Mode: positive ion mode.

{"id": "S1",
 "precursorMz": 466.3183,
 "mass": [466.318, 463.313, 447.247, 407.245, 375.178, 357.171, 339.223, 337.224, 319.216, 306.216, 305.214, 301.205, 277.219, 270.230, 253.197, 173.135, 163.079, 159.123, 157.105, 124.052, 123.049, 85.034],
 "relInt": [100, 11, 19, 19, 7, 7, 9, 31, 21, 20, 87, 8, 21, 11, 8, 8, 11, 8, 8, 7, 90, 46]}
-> Ion C26H44NO6+, likely [M+H]+ of C26H43NO6; structure open. Elutes at 322 s.

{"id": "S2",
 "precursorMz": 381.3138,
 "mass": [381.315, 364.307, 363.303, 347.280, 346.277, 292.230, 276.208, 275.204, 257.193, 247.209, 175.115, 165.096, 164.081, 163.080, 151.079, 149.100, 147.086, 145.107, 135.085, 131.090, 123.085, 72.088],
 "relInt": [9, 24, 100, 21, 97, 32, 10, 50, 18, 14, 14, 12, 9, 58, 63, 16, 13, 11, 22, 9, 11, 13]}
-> Ion formula probably C22H41N2O3+. This scan alone may not settle the call. Elutes at 323 s.

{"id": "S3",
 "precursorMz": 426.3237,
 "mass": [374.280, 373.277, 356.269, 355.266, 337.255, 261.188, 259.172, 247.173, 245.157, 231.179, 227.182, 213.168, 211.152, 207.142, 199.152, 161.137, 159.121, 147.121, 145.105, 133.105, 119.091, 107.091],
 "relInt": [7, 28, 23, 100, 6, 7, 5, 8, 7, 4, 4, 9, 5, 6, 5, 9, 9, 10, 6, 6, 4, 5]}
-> [M+NH4]+ of C24H40O5; probably cholic acid, CC(CCC(=O)O)C1CCC2C3C(O)CC4CC(O)CCC4(C)C3CC(O)C12C or a near isomer. Likely class: Steroids and steroid derivatives. This scan alone may not settle the call. Elutes at 328 s.
Peak formulas, by exact mass: 337.255 C24H33O+ loss of H11NO4 | 355.266 C24H35O2+ loss of H9NO3 | 373.277 C24H37O3+ loss of 2 H2O + NH3
Ranked candidates for C24H40O5 [M+NH4]+: cholic acid, CC(CCC(=O)O)C1CCC2C3C(O)CC4CC(O)CCC4(C)C3CC(O)C12C: 0.09 | 1,3,12-Trihydroxycholan-24-oic acid, CC(CCC(=O)O)C1CCC2C3CCC4CC(O)CC(O)C4(C)C3CC(O)C12C: 0.05 | CC(CCC(=O)O)C1CC(O)C2C3CCC4CC(O)CCC4(C)C3C(O)CC12C: 0.03 | other: 0.83

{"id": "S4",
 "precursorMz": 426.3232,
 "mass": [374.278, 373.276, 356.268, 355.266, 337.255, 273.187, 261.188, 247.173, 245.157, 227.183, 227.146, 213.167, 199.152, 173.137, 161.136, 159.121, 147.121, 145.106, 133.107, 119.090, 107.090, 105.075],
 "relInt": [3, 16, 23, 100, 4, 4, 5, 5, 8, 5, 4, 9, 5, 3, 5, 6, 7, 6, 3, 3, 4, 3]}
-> [M+NH4]+ of C24H40O5; probably cholic acid, CC(CCC(=O)O)C1CCC2C3C(O)CC4CC(O)CCC4(C)C3CC(O)C12C or a near isomer. Likely class: Steroids and steroid derivatives. This scan alone may not settle the call. Elutes at 330 s.
Peak formulas, by exact mass: 213.167 C16H21+ | 337.255 C24H33O+ loss of H11NO4 | 355.266 C24H35O2+ loss of H9NO3 | 373.276 C24H37O3+ loss of 2 H2O + NH3
Ranked candidates for C24H40O5 [M+NH4]+: cholic acid, CC(CCC(=O)O)C1CCC2C3C(O)CC4CC(O)CCC4(C)C3CC(O)C12C: 0.10 | 1,3,12-Trihydroxycholan-24-oic acid, CC(CCC(=O)O)C1CCC2C3CCC4CC(O)CC(O)C4(C)C3CC(O)C12C: 0.05 | CC(CCC(=O)O)C1CC(O)C2C3CCC4CC(O)CCC4(C)C3C(O)CC12C: 0.03 | other: 0.82

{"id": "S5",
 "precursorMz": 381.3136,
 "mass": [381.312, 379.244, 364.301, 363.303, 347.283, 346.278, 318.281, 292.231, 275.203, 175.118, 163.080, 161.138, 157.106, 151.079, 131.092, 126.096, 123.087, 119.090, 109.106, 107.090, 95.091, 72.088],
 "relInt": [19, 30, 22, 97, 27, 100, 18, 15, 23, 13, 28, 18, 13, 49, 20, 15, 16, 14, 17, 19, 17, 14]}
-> Ion formula probably C22H41N2O3+. This scan alone may not settle the call. Much of the strong signal is not assigned to this ion. Elutes at 331 s.

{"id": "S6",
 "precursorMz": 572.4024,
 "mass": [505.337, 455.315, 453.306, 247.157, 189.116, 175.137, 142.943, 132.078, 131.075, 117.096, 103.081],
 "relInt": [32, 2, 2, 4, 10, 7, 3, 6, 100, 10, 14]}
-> The ion is C27H58NO11+. Likely class: Organooxygen compounds. This scan alone may not settle the call. Elutes at 332 s.
Peak formulas, by exact mass: 247.157 C12H23O5+ | 505.337 C26H49O9+ loss of CH9NO2

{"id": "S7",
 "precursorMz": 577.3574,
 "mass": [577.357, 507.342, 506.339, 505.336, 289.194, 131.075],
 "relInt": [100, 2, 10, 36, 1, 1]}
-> Ion C27H54NaO11+, likely [M+Na]+ of C27H54O11; structure open. Another ion of the same compound would help confirm this. Elutes at 333 s.

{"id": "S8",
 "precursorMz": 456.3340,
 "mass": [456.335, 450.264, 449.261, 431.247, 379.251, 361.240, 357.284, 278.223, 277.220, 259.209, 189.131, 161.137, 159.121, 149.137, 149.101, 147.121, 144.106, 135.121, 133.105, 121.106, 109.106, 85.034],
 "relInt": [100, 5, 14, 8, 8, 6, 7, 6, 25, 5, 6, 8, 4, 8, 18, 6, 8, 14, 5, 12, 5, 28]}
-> Ion formula probably C25H46NO6+. Elutes at 339 s.

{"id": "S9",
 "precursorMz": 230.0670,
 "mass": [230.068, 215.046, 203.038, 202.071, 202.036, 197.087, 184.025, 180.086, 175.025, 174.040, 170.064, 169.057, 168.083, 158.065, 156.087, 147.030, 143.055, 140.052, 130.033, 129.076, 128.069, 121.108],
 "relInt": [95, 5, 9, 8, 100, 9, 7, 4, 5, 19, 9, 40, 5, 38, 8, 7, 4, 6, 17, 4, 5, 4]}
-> Neutral losses: C2H4 to 202.036. Ranked ion formulas (unconfirmed): C10H16NOS2+ (74% of fragment height). If right, neutral C10H15NOS2, [M+H]+. Under C10H16NOS2+: fragments: 202.036 C8H12NOS2+, 184.025 C8H10NS2+, 175.025 C7H11OS2+, 174.040 C7H12NS2+, 170.064 C8H12NOS+, 158.065 C7H12NOS+, 147.030 C6H11S2+, 130.033 C5H8NOS+. Elutes at 344 s.

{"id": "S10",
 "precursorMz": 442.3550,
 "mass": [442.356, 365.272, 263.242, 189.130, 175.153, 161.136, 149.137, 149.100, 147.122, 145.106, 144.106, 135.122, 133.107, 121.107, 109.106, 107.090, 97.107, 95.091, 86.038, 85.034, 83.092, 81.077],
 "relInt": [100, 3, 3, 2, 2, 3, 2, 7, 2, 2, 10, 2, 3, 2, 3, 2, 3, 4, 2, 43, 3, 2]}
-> Ion formula probably C25H48NO5+. Elutes at 346 s.

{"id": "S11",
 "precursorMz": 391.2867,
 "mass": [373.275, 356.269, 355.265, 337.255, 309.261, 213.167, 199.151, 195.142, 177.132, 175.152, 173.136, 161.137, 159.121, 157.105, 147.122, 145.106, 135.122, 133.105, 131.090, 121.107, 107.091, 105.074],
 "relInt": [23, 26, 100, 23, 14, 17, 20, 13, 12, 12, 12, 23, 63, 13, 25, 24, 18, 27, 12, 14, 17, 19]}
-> The ion is C24H39O4+. This scan alone may not settle the call. Much of the strong signal is not assigned to this ion. Elutes at 346 s.

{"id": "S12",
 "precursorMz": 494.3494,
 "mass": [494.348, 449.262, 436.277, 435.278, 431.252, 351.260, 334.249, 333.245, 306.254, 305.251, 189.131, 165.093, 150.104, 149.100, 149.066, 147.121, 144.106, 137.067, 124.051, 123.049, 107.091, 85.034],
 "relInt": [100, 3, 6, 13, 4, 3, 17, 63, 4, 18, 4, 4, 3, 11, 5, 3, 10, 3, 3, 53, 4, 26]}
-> Ion formula probably C28H48NO6+. This scan alone may not settle the call. Elutes at 348 s.

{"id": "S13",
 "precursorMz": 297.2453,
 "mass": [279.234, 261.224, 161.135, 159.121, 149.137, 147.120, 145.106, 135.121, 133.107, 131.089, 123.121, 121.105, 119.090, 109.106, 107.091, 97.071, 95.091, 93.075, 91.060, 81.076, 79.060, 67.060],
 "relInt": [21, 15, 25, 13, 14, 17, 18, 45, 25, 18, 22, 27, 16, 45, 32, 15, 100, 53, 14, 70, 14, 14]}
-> Ion formula probably C18H33O3+. Much of the strong signal is not assigned to this ion. Elutes at 351 s.

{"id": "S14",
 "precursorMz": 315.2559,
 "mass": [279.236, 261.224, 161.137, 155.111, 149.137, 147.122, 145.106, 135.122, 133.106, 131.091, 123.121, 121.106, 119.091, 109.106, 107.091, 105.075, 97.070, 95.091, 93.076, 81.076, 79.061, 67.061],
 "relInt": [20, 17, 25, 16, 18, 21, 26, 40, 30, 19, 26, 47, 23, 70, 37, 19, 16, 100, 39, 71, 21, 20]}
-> Ion C18H35O4+, likely [M+H]+ of C18H34O4; structure open. Much of the strong signal is not assigned to this ion. Elutes at 351 s.

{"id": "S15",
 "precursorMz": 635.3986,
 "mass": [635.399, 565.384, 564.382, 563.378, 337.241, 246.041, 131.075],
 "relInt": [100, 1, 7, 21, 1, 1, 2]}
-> Ion C30H60NaO12+, likely [M+Na]+ of C30H60O12; structure open. Another ion of the same compound would help confirm this. Elutes at 352 s.

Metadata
Organism or sample type: Mus musculus
Acquired on: impact
Preparation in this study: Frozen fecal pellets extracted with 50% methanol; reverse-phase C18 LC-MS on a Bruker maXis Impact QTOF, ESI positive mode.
Sample: method: LC-MS C18 positive ESI, maXis Impact; material: feces; infection phase: post; time: day 28 post-infection; health: healthy; latitude and longitude as deposited: 32.84 N, 117.26 W; treatment: uninfected control; extract: 50% methanol
